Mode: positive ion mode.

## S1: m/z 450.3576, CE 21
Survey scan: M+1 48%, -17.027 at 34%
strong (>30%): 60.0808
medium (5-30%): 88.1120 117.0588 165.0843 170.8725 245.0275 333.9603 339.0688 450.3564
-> Ion formula probably C27H48NO4+. This scan alone may not settle the call. RT 2.1 min.
Peaks:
450.3564 precursor
88.1120 C5H14N+
60.0808 C3H10N+

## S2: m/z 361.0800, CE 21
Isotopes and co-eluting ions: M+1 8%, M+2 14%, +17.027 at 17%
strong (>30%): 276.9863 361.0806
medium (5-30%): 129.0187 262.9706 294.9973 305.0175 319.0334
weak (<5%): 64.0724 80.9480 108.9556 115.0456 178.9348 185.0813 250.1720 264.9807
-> Likely metal adduct ion. RT 2.1 min.

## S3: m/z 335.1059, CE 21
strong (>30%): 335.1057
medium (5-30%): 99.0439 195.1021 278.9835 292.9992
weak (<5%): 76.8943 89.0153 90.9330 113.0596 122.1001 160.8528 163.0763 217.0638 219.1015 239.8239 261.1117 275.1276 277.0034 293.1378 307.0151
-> The ion is C16H19N2O4S+. This scan alone may not settle the call. The spectrum may be mixed. RT 2.1 min.

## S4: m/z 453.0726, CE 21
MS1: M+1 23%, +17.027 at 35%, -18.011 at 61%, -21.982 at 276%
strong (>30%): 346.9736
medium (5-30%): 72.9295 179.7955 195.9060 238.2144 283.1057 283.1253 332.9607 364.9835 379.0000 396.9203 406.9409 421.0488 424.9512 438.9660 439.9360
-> Likely inorganic or metal-containing ion. RT 2.1 min.

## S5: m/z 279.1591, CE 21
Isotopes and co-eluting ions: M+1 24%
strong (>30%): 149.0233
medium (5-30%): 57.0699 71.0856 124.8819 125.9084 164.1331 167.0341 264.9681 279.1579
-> Tentatively MEHP, CCCCC(CC)COC(=O)c1ccccc1C(=O)O (C16H22O4, [M+H]+). Likely class: Benzene and substituted derivatives. RT 2.1 min.
Peaks:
279.1579 precursor
167.0341 C8H7O4+ (loss of C8H16)
149.0233 C8H5O3+ (loss of C8H18O)
71.0856 C5H11+
57.0699 C4H9+
Candidates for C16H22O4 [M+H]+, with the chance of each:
0.66 MEHP, CCCCC(CC)COC(=O)c1ccccc1C(=O)O
0.04 Octyl hydrogen phthalate, CCCCCCCCOC(=O)c1ccccc1C(=O)O
0.30 something else

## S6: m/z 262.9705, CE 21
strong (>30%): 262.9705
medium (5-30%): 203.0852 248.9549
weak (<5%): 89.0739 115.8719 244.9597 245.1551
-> Likely inorganic or metal-containing ion. RT 2.1 min.

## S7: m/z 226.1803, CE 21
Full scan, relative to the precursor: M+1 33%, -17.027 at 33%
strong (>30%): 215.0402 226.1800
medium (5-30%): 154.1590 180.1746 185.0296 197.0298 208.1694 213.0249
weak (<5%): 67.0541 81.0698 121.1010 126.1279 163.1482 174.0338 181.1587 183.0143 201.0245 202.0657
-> Mass differences fit H2O to 208.1694, CH2O2 to 180.1746. No formula scored well. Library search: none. RT 2.1 min.

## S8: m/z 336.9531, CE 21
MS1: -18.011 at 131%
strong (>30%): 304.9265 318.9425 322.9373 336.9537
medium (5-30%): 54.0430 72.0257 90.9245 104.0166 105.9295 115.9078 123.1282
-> Likely inorganic or metal-containing ion. RT 2.1 min.

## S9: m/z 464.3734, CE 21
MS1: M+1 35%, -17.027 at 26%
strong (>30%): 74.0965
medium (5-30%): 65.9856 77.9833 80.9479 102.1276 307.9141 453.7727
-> Ion formula probably C28H50NO4+. This scan alone may not settle the call. RT 2.2 min.
Peaks:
102.1276 C6H16N+
74.0965 C4H12N+

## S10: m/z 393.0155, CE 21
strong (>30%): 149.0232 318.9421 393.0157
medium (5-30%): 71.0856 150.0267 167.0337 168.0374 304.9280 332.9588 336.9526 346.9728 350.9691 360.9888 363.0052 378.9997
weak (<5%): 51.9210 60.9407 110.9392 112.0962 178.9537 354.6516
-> Mass differences fit CH2O to 363.0052, C3H6 to 350.9691, C2H6O to 346.9728, C4H8 to 336.9526. No formula scored well. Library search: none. RT 2.2 min.

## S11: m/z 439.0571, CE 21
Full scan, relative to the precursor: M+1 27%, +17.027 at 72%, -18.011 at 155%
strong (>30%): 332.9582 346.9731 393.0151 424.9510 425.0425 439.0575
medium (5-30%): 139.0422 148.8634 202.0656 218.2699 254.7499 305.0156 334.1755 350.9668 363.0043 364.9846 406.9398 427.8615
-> Likely inorganic or metal-containing ion. RT 2.2 min.

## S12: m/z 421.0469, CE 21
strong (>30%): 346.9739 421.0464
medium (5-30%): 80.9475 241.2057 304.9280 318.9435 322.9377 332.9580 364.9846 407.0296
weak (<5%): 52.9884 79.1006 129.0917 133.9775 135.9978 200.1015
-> Likely inorganic or metal-containing ion. RT 2.2 min.

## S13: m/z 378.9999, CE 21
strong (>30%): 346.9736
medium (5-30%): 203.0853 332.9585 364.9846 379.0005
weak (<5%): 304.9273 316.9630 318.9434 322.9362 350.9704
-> Likely inorganic or metal-containing ion. RT 2.2 min.

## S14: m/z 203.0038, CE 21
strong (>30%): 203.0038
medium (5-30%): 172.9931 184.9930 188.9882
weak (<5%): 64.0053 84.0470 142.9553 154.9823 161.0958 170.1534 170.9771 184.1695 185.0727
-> Mass differences fit H2O to 184.9930, CH2O to 172.9931, CH4O to 170.9771. Ranked ion formulas (unconfirmed): C7H8ClN2OS+ (49% of fragment height); C6H8N2O2PS+ (57% of fragment height). The first would be C7H7ClN2OS as [M+H]+. If C7H8ClN2OS+: fragment formulas: 188.9882 C6H6ClN2OS+, 184.9930 C7H6ClN2S+, 172.9931 C6H6ClN2S+, 170.9771 C6H4ClN2S+. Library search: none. RT 2.2 min.

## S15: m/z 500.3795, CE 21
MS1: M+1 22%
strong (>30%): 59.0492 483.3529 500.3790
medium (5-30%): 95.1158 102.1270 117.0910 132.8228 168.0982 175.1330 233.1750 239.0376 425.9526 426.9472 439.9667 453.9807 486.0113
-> [M+NH4]+ of C24H50O9, probably PPG (8), CC(O)COC(C)COC(C)COC(C)COC(C)COC(C)COC(C)COC(C)CO. RT 2.2 min.
Peaks:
500.3790 precursor
483.3529 C24H51O9+ (loss of NH3)
233.1750 C12H25O4+
175.1330 C9H19O3+
117.0910 C6H13O2+
59.0492 C3H7O+
Candidates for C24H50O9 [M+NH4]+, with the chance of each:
0.86 PPG (8), CC(O)COC(C)COC(C)COC(C)COC(C)COC(C)COC(C)COC(C)CO
0.14 something else

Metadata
Organism: Homo sapiens; human cytomegalovirus
MS platform: Thermo Orbitrap Exploris 240
Study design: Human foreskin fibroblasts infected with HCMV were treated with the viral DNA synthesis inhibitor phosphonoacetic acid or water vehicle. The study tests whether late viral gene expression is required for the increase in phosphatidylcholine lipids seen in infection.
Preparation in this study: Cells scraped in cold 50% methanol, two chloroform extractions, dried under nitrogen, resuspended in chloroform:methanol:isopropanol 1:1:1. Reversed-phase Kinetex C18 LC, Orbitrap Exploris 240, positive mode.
Method: positive mode, reversed phase C18
Strain: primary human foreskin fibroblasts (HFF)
Material: cultured primary fibroblast cells
Treatment: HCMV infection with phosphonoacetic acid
Time: 72 hours post infection
Dose: 100 ug/mL
Data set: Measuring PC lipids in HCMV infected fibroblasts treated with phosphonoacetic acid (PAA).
